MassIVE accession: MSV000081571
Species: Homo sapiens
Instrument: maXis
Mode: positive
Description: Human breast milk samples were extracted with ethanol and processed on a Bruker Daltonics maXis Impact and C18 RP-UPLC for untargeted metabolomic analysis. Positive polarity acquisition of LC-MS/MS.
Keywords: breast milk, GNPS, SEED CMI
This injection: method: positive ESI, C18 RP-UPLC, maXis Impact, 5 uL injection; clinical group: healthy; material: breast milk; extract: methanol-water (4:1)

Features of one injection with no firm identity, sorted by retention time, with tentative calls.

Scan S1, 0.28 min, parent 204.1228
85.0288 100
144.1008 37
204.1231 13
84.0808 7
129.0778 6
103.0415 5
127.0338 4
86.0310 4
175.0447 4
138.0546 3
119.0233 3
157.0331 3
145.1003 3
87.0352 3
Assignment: Composition C9H18NO4+; not identified further. This scan alone may not settle the call.
Peaks:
  84.0808: C5H10N+ loss of C4H8O4
  85.0288: C4H5O2+ loss of C5H13NO2
  204.1231: C9H18NO4+ precursor

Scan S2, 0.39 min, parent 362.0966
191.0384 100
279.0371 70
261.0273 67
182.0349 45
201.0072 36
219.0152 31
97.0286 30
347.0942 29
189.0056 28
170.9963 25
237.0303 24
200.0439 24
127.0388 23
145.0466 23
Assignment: Neutral losses: C6H10O5 to 200.0439. Fragments with one fitting formula: 127.0388 C6H7O3+, 97.0286 C5H5O2+.

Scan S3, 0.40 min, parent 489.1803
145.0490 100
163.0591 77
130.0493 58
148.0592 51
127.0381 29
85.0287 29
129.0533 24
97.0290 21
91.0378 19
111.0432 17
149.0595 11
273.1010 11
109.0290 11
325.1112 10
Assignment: Tentative composition C18H33O15+. Another ion of the same compound would help confirm this.
Peaks:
  85.0287: C4H5O2+
  97.0290: C5H5O2+
  109.0290: C6H5O2+
  111.0432: C6H7O2+
  127.0381: C6H7O3+
  145.0490: C6H9O4+
  149.0595: C9H9O2+
  163.0591: C6H11O5+

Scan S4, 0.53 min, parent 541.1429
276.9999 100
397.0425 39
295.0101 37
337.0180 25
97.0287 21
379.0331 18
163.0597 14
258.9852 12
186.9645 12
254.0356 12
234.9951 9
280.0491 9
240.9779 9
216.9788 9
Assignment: Fragments with one fitting formula: 97.0287 C5H5O2+.

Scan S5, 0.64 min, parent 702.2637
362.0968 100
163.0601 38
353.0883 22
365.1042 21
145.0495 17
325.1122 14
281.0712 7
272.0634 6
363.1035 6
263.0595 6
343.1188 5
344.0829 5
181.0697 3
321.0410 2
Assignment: Fragments with one fitting formula: 163.0601 C6H11O5+, 145.0495 C6H9O4+. Commonly read as 163.0601 (hexose oxonium), though other structures fit.

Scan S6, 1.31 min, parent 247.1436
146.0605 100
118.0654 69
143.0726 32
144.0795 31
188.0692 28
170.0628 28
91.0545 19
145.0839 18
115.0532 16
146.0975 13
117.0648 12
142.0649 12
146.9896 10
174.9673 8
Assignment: Composition C14H19N2O2+; not identified further. This scan alone may not settle the call.
Peaks:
  91.0545: C7H7+ loss of C7H12N2O2
  118.0654: C8H8N+ loss of C6H11NO2
  142.0649: C10H8N+ loss of C4H11NO2
  143.0726: C10H9N+•
  146.0605: C9H8NO+ loss of C5H11NO

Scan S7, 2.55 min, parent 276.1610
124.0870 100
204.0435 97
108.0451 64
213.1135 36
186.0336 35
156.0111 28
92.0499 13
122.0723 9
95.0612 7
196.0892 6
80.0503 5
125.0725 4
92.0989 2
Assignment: Fragments with one fitting formula: 92.0499 C6H6N+.

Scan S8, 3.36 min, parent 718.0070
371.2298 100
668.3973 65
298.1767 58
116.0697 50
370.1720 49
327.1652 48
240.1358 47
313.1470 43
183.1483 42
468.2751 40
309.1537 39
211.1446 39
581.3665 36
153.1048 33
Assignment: No confident match or formula.

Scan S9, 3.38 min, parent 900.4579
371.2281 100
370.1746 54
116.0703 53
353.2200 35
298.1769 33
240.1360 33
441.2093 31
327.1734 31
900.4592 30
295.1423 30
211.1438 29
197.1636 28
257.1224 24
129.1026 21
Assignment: Fragments with one fitting formula: 129.1026 C6H13N2O+, 116.0703 C5H10NO2+.

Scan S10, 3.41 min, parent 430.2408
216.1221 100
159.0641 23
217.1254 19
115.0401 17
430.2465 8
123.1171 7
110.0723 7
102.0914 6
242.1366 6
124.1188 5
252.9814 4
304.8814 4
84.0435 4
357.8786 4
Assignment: Fragments with one fitting formula: 123.1171 C9H15+, 102.0914 C5H12NO+.

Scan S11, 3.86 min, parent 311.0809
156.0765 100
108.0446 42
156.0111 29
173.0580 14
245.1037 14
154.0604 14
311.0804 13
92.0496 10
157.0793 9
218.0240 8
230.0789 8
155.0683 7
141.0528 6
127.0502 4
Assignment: Likely Sulfadimethoxine, COc1cc(NS(=O)(=O)c2ccc(N)cc2)nc(OC)n1 (C12H14N4O4S, [M+H]+).
Peaks:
  92.0496: C6H6N+ (*c1ccc(N)cc1)
  108.0446: C6H6NO+
  127.0502: C5H7N2O2+ loss of C7H8N2O2S
  154.0604: C6H8N3O2+ (*Nc1cc(OC)nc(OC)n1)
  156.0111: C6H6NO2S+ (*S(=O)(=O)c1ccc(N)cc1)
  156.0765: C6H10N3O2+ (*Nc1cc(OC)nc(OC)n1)
  173.0580: C9H7N3O+•
  245.1037: C12H13N4O2+ loss of H2O2S
  311.0804: C12H15N4O4S+ precursor
Possible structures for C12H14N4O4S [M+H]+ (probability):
  Sulfadimethoxine, COc1cc(NS(=O)(=O)c2ccc(N)cc2)nc(OC)n1: 78%
  sulphamoprine, COc1cc(OC)nc(NS(=O)(=O)c2ccc(N)cc2)n1: 9%
  Sulfadoxine, COc1ncnc(NS(=O)(=O)c2ccc(N)cc2)c1OC: 5%
  something else: 8%

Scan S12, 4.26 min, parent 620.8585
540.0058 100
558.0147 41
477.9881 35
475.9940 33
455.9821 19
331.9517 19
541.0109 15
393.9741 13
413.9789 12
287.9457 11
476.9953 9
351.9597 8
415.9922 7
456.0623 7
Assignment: Likely inorganic or metal-containing ion.

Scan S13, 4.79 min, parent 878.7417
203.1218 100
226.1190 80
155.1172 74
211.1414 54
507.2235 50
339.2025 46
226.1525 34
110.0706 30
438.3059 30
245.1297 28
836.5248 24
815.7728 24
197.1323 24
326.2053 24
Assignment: Fragments with one fitting formula: 110.0706 C5H8N3+. Commonly read as 110.0706 (histidine immonium), though other structures fit.

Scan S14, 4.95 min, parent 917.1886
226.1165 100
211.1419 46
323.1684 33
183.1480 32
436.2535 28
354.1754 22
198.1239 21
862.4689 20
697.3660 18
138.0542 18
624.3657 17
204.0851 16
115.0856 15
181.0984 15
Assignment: Not annotated.

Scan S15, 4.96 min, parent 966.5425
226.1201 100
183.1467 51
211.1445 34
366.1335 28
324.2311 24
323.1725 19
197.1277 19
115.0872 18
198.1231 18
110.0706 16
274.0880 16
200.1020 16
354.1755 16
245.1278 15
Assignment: Fragments with one fitting formula: 115.0872 C5H11N2O+.

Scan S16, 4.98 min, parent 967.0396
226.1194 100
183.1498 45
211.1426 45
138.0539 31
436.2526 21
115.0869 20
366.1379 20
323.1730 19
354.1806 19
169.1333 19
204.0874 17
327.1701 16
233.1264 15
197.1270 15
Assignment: Fragments with one fitting formula: 169.1333 C9H17N2O+, 115.0869 C5H11N2O+.

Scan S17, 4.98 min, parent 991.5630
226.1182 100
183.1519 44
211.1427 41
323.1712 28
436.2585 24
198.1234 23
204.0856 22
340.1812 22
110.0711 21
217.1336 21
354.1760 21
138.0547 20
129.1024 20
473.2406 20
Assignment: Fragments with one fitting formula: 138.0547 C7H8NO2+, 129.1024 C6H13N2O+, 110.0711 C5H8N3+. Commonly read as 110.0711 (histidine immonium), though other structures fit.

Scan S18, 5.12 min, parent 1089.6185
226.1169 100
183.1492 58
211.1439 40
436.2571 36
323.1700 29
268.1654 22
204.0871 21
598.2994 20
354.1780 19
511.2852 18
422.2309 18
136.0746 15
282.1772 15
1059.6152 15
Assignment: Not annotated.

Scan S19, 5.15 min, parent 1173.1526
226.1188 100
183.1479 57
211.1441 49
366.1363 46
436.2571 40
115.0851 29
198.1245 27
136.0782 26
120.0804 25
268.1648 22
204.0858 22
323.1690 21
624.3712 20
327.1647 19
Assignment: Fragments with one fitting formula: 120.0804 C8H10N+. Commonly read as 120.0804 (phenylalanine immonium), though other structures fit.

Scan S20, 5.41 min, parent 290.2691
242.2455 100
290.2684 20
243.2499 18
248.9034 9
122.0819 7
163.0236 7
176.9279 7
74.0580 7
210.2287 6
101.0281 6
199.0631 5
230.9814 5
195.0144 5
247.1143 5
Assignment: Composition C16H36NO3+; not identified further. This scan alone may not settle the call.

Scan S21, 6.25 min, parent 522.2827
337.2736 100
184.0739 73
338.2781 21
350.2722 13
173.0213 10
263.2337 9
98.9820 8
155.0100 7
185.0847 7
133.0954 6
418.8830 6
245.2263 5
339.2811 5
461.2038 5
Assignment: Tentatively the lipid LPS 18:2 (C24H44NO9P, [M+H]+).
Peaks:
  155.0100: C3H8O5P+
  173.0213: C3H10O6P+
  184.0739: C5H15NO4P+
  245.2263: C18H29+
  337.2736: C21H37O3+ loss of C3H8NO6P

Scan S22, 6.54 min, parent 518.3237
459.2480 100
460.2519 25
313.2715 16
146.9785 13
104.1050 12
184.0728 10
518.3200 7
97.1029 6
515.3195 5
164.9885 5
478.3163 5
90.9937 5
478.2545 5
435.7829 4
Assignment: Likely the lipid LPC 16:0 (C24H50NO7P, [M+Na]+). This scan alone may not settle the call.
Peaks:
  459.2480: C21H41NaO7P+ loss of C3H9N
  518.3200: C24H50NNaO7P+ precursor

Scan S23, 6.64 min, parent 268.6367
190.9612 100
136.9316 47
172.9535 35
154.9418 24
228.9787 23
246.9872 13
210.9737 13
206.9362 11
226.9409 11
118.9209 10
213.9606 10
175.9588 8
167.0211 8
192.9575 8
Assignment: Likely inorganic or metal-containing ion.

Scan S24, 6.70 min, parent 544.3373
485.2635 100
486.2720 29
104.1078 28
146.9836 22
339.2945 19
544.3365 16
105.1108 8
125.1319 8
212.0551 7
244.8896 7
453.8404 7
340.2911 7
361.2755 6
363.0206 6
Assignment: Ion C26H52NNaO7P+, likely [M+Na]+ of C26H52NO7P; structure open. Likely class: Glycerophospholipids.
Peaks:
  104.1078: C5H14NO+
  125.1319: C9H17+
  146.9836: C4H4O4P+
  485.2635: C23H43NaO7P+ loss of C3H9N
  544.3365: C26H52NNaO7P+ precursor

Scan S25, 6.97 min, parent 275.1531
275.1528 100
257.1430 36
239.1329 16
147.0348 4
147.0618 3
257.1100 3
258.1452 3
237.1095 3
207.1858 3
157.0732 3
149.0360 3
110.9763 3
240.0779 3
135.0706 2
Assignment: Neutral losses: H2O to 257.1430, 2 H2O to 239.1329.

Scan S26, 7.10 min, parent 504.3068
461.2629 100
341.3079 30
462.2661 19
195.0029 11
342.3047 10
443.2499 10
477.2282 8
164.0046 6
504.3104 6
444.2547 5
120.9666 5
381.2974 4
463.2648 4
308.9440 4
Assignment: Likely the lipid LPE 18:0 (C23H48NO7P, [M+Na]+). This scan alone may not settle the call.
Peaks:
  195.0029: C3H9NaO6P+
  381.2974: C21H42NaO4+ loss of C2H6NO3P
  461.2629: C21H43NaO7P+ loss of C2H5N
  504.3104: C23H48NNaO7P+ precursor

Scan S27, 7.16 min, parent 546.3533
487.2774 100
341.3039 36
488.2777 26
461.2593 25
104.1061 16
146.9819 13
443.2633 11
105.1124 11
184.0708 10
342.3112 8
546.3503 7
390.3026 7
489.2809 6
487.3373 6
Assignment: Tentatively the lipid LPC 18:0 (C26H54NO7P, [M+Na]+).
Peaks:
  104.1061: C5H14NO+
  146.9819: C2H5NaO4P+
  341.3039: C21H41O3+
  487.2774: C23H45NaO7P+ loss of C3H9N
  546.3503: C26H54NNaO7P+ precursor

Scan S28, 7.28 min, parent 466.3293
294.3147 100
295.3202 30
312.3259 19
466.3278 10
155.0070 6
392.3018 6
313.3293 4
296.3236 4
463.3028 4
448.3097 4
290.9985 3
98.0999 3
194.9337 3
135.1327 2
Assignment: Likely the lipid LPE O-18:1 (C23H48NO6P, [M+H]+). This scan alone may not settle the call.
Peaks:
  294.3147: C20H40N+ loss of C3H9O6P
  312.3259: C20H42NO+ loss of C3H7O5P
  466.3278: C23H49NO6P+ precursor

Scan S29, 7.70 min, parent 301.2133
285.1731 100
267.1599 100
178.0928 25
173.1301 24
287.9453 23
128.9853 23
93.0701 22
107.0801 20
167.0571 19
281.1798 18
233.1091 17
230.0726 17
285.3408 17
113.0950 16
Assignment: Tentative composition C18H30NaO2+. This scan alone may not settle the call. Much of the strong signal is not assigned to this ion.
